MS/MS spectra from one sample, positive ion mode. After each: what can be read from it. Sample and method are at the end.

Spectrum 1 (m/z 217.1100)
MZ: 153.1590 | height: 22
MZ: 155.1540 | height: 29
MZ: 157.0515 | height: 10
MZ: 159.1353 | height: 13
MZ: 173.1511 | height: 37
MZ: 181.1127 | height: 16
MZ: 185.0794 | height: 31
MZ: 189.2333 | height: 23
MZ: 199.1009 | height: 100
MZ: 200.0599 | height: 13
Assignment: No annotation. tR 154 s.

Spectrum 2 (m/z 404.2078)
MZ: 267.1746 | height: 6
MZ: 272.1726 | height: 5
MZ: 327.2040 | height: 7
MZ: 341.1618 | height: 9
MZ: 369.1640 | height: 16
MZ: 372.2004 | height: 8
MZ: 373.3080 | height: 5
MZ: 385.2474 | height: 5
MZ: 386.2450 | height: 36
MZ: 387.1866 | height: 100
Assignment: Ion formula probably C22H30NO6+. tR 223 s.

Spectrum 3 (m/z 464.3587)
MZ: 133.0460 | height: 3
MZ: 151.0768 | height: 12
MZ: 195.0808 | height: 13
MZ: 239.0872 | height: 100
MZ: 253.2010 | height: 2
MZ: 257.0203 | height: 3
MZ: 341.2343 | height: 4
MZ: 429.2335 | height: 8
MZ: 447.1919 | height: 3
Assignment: Ion formula probably C24H50NO7+. This scan alone may not settle the call. tR 285 s.

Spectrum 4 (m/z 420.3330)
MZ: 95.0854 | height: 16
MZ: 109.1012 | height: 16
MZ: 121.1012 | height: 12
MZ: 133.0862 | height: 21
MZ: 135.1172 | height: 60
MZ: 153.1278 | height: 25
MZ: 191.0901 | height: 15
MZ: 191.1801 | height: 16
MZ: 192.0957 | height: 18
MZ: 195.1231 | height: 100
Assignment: By mass alone: 135.1172 C10H15+, 121.1012 C9H13+, 109.1012 C8H13+, 95.0854 C7H11+. Formula candidates: C22H46NO6+ (score 0.32, explains 82%). tR 288 s.

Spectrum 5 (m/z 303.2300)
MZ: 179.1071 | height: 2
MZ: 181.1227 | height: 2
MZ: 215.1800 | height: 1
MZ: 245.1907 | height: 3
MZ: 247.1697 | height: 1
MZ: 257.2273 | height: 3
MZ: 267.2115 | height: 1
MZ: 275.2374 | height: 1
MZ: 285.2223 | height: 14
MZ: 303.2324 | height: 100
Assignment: Ion formula probably C20H31O2+. tR 397 s.
Peak formulas, by exact mass: 179.1071: C11H15O2+; 181.1227: C11H17O2+; 215.1800: C16H23+; 245.1907: C17H25O+; 247.1697: C16H23O2+; 257.2273: C19H29+; 267.2115: C20H27+; 275.2374: C19H31O+; 285.2223: C20H29O+; 303.2324: C20H31O2+ precursor

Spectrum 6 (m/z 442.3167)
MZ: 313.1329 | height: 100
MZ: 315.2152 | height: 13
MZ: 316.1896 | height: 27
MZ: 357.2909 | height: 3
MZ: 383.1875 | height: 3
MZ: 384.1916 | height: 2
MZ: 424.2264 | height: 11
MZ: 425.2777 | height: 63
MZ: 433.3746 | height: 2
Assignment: Composition C24H44NO6+; not identified further. This scan alone may not settle the call. tR 404 s.

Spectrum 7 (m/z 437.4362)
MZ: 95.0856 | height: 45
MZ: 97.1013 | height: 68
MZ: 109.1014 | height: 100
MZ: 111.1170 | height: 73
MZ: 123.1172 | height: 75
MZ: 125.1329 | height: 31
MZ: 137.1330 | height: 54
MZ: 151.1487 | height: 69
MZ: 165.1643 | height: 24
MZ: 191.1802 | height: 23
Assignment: Ion C29H57O2+, likely [M+H]+ of C29H56O2; structure open. tR 767 s.
Peak formulas, by exact mass: 95.0856: C7H11+; 97.1013: C7H13+; 109.1014: C8H13+; 111.1170: C8H15+; 123.1172: C9H15+; 125.1329: C9H17+; 137.1330: C10H17+; 151.1487: C11H19+; 165.1643: C12H21+; 191.1802: C14H23+

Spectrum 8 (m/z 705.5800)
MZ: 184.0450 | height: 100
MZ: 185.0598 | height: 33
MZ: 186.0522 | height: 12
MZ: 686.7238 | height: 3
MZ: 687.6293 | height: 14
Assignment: Formula candidates: C40H82O7P+ (score 0.23, explains 78%). tR 1086 s.

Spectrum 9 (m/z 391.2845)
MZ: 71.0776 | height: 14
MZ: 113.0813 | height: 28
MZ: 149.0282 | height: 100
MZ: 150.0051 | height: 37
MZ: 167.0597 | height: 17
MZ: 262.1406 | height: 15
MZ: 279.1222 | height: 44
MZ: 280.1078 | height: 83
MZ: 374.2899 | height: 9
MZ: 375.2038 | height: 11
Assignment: Ion formula probably C24H39O4+. Some main peaks are unassigned, so the spectrum may be mixed. tR 1373 s.

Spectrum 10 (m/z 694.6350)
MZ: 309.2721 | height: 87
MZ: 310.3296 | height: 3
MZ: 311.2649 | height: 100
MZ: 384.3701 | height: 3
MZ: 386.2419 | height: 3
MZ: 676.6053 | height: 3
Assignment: Ion formula probably C43H84NO5+. This scan alone may not settle the call. Some main peaks are unassigned, so the spectrum may be mixed. tR 1426 s.

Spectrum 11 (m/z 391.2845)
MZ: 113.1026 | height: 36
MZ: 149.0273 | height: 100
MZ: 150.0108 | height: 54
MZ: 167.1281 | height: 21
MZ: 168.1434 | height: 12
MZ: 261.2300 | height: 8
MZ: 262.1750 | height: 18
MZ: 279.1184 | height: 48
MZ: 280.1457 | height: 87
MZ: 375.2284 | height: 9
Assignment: Ion formula probably C24H39O4+. Some main peaks are unassigned, so the spectrum may be mixed. tR 1786 s.

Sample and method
Acquired on: LTQ Velos ETD
Run type: pooled QC
Method: LC-MS/MS lipidomics, positive mode
Title: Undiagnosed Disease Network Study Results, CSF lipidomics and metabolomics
